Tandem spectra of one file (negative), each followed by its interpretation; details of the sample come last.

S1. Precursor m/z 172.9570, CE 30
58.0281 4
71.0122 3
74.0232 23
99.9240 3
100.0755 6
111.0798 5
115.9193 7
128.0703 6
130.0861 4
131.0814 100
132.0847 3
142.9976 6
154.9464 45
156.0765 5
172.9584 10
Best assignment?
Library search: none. No formula scored well. Losses from the precursor: H2O to 154.9464. The spectrum may be mixed. RT = 116 s

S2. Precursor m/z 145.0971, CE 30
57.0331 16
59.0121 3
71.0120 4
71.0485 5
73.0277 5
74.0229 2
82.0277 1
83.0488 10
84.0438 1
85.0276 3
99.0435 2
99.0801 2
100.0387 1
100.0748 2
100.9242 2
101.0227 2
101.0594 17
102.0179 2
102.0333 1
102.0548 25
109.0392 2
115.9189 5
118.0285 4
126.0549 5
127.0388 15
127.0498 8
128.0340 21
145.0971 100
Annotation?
Ion C6H13N2O2-, likely [M-H]- of C6H14N2O2; structure open. The spectrum may be mixed. RT = 115 s

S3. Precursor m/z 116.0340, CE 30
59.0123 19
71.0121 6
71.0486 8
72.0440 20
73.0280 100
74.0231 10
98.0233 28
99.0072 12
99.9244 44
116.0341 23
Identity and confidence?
Ion C4H6NO3-, likely [M-H]- of C4H7NO3; structure open. This scan alone may not settle the call. The spectrum may be mixed. RT = 114 s.
Possible structures for C4H7NO3 [M-H]- (probability): Succinamic acid, NC(=O)CCC(=O)O (20%) | 3-amino-2-methyl-3-oxopropanoic acid, CC(C(N)=O)C(=O)O (9%) | none of these (71%)

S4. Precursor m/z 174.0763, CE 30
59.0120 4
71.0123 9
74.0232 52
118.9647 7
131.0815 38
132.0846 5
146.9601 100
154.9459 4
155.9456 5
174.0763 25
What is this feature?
Peaks explained: 74.0232 C2H4NO2-, 71.0123 C3H3O2-. Ion formula C7H12NO4-; adduct and structure open. Some main peaks are unassigned, so the spectrum may be mixed. RT = 116 s

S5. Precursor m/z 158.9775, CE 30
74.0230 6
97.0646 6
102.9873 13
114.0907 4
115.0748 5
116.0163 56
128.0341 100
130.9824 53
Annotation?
Probably not a sample metabolite as such: magnesium adduct ion, MgC3H3O6-. This scan alone may not settle the call. The spectrum may be mixed. RT = 115 s

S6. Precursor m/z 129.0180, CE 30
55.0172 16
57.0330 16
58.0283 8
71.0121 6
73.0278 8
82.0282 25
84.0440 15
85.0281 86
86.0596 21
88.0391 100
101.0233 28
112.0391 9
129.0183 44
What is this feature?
Ion C5H5O4-, likely [M-H]- of C5H6O4; structure open. The spectrum may be mixed. RT = 114 s

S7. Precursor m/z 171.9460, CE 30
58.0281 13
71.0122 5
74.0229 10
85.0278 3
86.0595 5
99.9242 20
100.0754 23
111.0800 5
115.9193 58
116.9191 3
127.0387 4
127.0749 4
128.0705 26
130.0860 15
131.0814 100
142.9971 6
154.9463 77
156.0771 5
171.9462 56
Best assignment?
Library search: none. No formula scored well. The spectrum may be mixed. RT = 116 s

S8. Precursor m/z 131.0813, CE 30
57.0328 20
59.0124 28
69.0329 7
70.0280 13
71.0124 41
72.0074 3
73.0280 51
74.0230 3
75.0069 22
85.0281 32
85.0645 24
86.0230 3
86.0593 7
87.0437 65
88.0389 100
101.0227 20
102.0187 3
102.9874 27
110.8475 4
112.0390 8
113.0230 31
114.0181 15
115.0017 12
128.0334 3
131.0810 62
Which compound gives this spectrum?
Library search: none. Candidate ion formulas, none certain: C5H11N2O2- (66% of fragment height). Top candidate: [M-H]- of C5H12N2O2. Low-mass fragments fit 88.0389 C3H6NO2-, 87.0437 C4H7O2-, 86.0593 C4H8NO-, 73.0280 C3H5O2-, 71.0124 C3H3O2-, 70.0280 C3H4NO-, 59.0124 C2H3O2-, 57.0328 C3H5O-. The spectrum may be mixed. RT = 116 s

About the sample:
Sample origin: Mus musculus
MS platform: Thermo Q Exactive Orbitrap
Time: day 21 after surgery
Treatment: sham surgery
Strain: C57BL/6
Material: kidney
Method: negative mode
Title: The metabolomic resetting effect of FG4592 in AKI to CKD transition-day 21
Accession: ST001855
